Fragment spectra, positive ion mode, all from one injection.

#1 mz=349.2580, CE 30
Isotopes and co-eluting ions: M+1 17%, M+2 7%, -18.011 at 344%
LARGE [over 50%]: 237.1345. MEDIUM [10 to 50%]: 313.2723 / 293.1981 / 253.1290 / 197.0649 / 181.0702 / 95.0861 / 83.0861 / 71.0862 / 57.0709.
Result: Neutral losses: C4H8 to 293.1981. Low-mass fragments fit 95.0861 C7H11+, 83.0861 C6H11+, 71.0862 C5H11+. No confident formula. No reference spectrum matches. Observed at 1094 s.

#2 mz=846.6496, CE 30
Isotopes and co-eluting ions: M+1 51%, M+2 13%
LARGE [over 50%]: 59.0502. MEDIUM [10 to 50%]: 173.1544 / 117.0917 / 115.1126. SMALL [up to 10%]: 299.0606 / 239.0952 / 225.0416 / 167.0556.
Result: Low-mass fragments fit 173.1544 C10H21O2+, 117.0917 C6H13O2+, 115.1126 C7H15O+. No confident formula. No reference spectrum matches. Observed at 1099 s.

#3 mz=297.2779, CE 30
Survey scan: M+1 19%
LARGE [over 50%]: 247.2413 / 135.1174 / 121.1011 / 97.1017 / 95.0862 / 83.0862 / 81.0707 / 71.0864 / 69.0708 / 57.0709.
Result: Tentatively the lipid FA 18:1 methyl ester (C19H36O2, [M+H]+). Observed at 1101 s.
Peak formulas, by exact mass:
- 57.0709 C4H9+
- 69.0708 C5H9+
- 71.0864 C5H11+
- 81.0707 C6H9+
- 83.0862 C6H11+
- 95.0862 C7H11+
- 97.1017 C7H13+
- 121.1011 C9H13+
- 135.1174 C10H15+

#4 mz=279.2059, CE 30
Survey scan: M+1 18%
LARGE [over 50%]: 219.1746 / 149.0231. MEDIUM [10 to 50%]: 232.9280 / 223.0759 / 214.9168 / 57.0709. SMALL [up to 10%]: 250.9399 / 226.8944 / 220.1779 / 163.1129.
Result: Best ion formula, uncertain: C16H27N2O2+. The call may need more than this one scan. Observed at 1114 s.
Structure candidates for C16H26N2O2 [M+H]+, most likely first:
- CN(Cc1cc(C(C)(C)C)c(O)c(C(C)(C)C)c1)N=O (in silico): 0.13
- (3,5-ditert-butyl-4-hydroxyphenyl)methylurea, CC(C)(C)c1cc(CNC(N)=O)cc(C(C)(C)C)c1O: 0.09
- something else: 0.78
Peak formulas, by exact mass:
- 57.0709 C4H9+
- 163.1129 C11H15O+
- 219.1746 C15H23O+

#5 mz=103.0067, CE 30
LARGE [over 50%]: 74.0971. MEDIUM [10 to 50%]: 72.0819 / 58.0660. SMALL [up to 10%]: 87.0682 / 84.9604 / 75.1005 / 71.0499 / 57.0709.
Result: No confident formula. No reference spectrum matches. The spectrum may be mixed. Observed at 1125 s.

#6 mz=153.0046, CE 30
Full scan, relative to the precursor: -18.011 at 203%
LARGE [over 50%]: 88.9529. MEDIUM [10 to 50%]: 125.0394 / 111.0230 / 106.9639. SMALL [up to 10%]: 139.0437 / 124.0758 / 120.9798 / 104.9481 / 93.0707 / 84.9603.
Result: Neutral losses: C2H6O to 106.9639. No confident formula. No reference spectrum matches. Observed at 1125 s.

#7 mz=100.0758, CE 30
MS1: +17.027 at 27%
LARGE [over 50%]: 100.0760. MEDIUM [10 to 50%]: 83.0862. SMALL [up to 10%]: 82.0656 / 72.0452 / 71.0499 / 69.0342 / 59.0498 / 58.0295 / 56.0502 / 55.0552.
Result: Best ion formula, uncertain: C5H10NO+. Observed at 1131 s.
Peak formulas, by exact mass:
- 55.0552 C4H7+
- 56.0502 C3H6N+
- 58.0295 C2H4NO+
- 59.0498 C3H7O+
- 69.0342 C4H5O+
- 71.0499 C4H7O+
- 72.0452 C3H6NO+
- 82.0656 C5H8N+
- 100.0760 C5H10NO+ (precursor)

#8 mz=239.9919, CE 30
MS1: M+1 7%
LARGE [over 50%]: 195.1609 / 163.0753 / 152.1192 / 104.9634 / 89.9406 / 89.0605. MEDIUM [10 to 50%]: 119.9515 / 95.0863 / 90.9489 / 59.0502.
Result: Probably not a sample metabolite as such: iron adduct ion, FeC5H12O7+. Observed at 1146 s.

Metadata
Organism: Homo sapiens
MS platform: Agilent 6545 QTOF
Genotype: KDM2B knockdown (shKDM2B)
Extract: 80% methanol
Material: breast cancer cells
Strain: MDA-MB-231
Sample: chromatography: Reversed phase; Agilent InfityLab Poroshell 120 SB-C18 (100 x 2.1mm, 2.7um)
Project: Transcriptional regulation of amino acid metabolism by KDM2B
